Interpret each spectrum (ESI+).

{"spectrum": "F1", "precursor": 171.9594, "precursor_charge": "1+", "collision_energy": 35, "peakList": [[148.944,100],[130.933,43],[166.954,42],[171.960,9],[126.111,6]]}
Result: Likely inorganic or metal-containing ion. (p = 0.80). Eluted at 18.4 min.

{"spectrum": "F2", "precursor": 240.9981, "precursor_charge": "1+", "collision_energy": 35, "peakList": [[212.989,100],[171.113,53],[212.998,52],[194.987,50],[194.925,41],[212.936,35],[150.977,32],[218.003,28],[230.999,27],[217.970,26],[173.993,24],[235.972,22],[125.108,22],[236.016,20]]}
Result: No confident formula. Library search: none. The spectrum may be mixed. Eluted at 17.2 min.

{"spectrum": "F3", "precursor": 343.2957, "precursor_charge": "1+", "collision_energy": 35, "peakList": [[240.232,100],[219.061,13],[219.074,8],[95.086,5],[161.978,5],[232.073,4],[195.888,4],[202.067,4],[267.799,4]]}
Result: Fragments with one fitting formula: 95.086 C7H11+. No confident formula. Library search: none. Eluted at 14.7 min.

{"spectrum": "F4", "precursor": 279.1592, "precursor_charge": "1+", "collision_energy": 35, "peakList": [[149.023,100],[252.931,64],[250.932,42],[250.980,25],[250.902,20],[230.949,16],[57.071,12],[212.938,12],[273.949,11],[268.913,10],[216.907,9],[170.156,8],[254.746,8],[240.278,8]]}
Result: C16H23O4+; most likely C16H22O4 as [M+H]+. No structure assigned. Much of the strong signal is not assigned to this ion. Eluted at 15.9 min.

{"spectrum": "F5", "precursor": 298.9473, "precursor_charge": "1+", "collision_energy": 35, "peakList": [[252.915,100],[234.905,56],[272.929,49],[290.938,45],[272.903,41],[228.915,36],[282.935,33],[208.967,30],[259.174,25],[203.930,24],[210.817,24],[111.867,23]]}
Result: Likely inorganic or metal-containing ion. (p = 0.80). Eluted at 17.3 min.

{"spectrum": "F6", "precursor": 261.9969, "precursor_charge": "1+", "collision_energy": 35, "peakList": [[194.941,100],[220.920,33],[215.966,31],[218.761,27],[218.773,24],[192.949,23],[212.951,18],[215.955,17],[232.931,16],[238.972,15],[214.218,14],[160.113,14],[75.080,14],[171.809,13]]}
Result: Likely inorganic or metal-containing ion. (p = 0.65) The spectrum may be mixed. Eluted at 15.5 min.

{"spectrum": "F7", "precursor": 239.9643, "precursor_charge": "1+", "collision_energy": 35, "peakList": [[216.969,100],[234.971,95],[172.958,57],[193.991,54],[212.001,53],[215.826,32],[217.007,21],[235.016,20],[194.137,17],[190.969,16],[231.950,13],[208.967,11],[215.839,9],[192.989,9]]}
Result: Likely inorganic or metal-containing ion. (p = 0.80). Eluted at 18.3 min.

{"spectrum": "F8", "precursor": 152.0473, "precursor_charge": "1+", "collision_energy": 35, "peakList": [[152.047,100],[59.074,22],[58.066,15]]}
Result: C6H11KNO+; most likely C6H11NO as [M+K]+. No structure assigned. Another ion of the same compound would help confirm this. (p = 0.74). Eluted at 14.4 min.
Peak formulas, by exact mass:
152.047: C6H11KNO+ (precursor)
58.066: C3H8N+ (loss of C3H3KO)

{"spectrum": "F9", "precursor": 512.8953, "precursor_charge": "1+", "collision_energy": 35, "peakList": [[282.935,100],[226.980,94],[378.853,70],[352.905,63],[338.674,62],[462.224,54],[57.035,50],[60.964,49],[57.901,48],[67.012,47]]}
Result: Likely inorganic or metal-containing ion. (p = 0.65). Eluted at 14.3 min.

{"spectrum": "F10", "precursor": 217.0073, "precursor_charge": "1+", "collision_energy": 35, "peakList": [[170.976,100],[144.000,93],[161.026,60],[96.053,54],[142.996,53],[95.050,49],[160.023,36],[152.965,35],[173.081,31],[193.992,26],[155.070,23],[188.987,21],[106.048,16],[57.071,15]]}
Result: No confident formula. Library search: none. The spectrum may be mixed. Eluted at 18.1 min.

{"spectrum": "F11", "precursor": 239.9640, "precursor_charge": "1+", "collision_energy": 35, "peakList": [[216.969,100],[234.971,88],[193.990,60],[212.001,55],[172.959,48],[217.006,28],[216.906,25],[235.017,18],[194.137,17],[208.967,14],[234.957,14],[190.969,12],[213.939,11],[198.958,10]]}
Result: Likely inorganic or metal-containing ion. (p = 0.80) The spectrum may be mixed. Eluted at 16.8 min.

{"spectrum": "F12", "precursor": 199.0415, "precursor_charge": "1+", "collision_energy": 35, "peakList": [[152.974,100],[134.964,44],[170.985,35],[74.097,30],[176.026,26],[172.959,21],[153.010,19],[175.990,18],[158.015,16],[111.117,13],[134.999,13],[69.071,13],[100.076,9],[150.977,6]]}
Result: No confident formula. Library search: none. The spectrum may be mixed. Eluted at 16.1 min.

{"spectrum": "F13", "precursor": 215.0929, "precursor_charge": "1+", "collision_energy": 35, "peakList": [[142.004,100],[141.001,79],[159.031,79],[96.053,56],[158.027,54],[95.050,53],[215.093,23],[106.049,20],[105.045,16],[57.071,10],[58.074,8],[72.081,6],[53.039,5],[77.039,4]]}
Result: Mass differences fit C4H8 to 159.031. Fragments with one fitting formula: 105.045 C6H5N2+, 95.050 C6H7O+, 72.081 C4H10N+. No confident formula. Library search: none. Eluted at 14.8 min.

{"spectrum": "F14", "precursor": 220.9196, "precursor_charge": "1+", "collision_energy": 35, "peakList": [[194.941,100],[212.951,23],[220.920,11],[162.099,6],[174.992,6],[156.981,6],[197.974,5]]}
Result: Likely inorganic or metal-containing ion. (p = 0.80) The spectrum may be mixed. Eluted at 14.3 min.

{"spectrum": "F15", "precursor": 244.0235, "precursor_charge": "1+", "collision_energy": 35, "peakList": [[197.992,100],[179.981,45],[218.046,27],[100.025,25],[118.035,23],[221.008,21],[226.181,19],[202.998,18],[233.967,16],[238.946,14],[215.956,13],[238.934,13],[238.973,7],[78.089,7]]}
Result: No confident formula. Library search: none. Eluted at 16.9 min.

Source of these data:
MS platform: Q Exactive
Sample metadata: run type: pooled QC; method: HILIC positive mode DDA; chromatography: HILIC; SeQuant ZIC- pHILIC (150 x 2.1mm,5um); material: Marine particulate matter
Title: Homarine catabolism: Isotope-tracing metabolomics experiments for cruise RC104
